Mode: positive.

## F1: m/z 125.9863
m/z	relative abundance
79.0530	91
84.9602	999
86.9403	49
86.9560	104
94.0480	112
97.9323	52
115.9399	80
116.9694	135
Likely inorganic or metal-containing ion. Retention 200 s.

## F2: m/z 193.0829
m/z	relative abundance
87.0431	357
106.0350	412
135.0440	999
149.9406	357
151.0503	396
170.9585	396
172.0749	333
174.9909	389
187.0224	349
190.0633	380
Best ion formula, uncertain: C9H14NaO3+. This scan alone may not settle the call. Some main peaks are unassigned, so the spectrum may be mixed. Retention 200 s.

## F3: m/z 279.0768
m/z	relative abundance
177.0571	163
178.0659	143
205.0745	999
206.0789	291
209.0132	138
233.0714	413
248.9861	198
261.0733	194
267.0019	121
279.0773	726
Likely formula C16H10N2O3 ([M+H]+, ion C16H11N2O3+). Retention 202 s.

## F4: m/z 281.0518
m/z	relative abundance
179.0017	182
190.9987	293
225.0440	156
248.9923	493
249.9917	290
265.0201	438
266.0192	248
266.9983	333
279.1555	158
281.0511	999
Unknown. Retention 207 s.

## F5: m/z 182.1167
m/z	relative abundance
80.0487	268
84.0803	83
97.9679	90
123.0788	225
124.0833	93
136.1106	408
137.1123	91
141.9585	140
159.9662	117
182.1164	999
The ion is C10H16NO2+. This scan alone may not settle the call. Retention 208 s.

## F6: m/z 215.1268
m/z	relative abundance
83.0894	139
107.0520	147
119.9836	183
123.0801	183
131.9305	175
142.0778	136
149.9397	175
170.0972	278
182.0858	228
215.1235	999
Not annotated. Retention 209 s.

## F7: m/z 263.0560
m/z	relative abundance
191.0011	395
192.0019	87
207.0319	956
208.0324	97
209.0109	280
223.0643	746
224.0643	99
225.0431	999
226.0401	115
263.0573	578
Likely siloxane background ion. Retention 210 s.

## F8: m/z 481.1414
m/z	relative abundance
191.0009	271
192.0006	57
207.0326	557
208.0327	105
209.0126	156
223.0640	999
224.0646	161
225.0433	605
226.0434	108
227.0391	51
Likely siloxane background ion. Retention 213 s.

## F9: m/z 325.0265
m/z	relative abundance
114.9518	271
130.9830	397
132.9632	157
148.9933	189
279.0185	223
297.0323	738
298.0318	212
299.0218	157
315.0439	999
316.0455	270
Likely calcium adduct ion: CaC9H17O8S+. Retention 214 s.

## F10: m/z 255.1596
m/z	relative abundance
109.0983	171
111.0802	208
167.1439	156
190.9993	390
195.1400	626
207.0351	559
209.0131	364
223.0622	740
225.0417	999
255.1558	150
Best ion formula, uncertain: C14H23O4+. This scan alone may not settle the call. Some main peaks are unassigned, so the spectrum may be mixed. Retention 215 s.

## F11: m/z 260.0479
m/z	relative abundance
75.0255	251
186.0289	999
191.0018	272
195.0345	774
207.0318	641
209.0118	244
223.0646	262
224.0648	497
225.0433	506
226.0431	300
Likely metal adduct ion. Retention 217 s.

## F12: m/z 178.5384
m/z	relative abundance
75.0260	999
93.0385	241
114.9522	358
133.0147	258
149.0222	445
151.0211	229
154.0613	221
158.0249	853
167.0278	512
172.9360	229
Not annotated. Retention 218 s.

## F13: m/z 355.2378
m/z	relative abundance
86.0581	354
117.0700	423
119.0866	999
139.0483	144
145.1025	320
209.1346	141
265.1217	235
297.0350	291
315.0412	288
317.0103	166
Best ion formula, uncertain: C22H31N2O2+. This scan alone may not settle the call. Some main peaks are unassigned, so the spectrum may be mixed. Retention 225 s.

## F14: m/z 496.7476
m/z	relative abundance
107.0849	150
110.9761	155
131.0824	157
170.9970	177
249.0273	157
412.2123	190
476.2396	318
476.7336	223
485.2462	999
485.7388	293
By mass alone: 107.0849 C8H11+. Retention 226 s.

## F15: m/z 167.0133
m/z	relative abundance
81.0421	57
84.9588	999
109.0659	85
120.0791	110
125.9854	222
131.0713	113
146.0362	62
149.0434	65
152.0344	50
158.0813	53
Likely inorganic or metal-containing ion. This scan alone may not settle the call. Retention 229 s.

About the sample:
Organism: Gordonibacter sp.
Acquired on: maXis
Preparation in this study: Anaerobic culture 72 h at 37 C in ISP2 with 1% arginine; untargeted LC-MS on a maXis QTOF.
Method: maXis
Setting: anaerobic, 37 C
Time: 72 h
Strain: 28C
Medium: ISP2 with 1% arginine
Data set: UCSF E lenta cultures of 30 isolates
Tags: culture
MassIVE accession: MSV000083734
